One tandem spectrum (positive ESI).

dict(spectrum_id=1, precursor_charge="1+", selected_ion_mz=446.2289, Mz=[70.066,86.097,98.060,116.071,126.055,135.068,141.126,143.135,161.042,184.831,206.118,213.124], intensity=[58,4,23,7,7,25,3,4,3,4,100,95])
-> Tentative composition C23H32N3O6+. Elutes at 2.2 min.
Possible structures for C23H31N3O6 [M+H]+ (probability): CC(NC(CCc1ccccc1)C(=O)O)C(=O)N1CCCC1C(=O)N1CCCC1C(=O)O: 45% | not listed: 55%
Fragment ions: 70.066 = C4H8N+ | 98.060 = C5H8NO+ | 116.071 = C5H10NO2+ | 126.055 = C6H8NO2+ | 135.068 = C8H9NO+• | 206.118 = C12H16NO2+ | 213.124 = C10H17N2O3+

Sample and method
Sample origin: Homo sapiens
Mass spectrometer: Q Exactive
Preparation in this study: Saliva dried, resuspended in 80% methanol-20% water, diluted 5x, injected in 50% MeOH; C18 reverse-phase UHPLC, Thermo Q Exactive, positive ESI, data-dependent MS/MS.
Sample: time: 19:00 h; extract: 80% methanol; material: saliva
Study: SEED - Saliva Dataset
MassIVE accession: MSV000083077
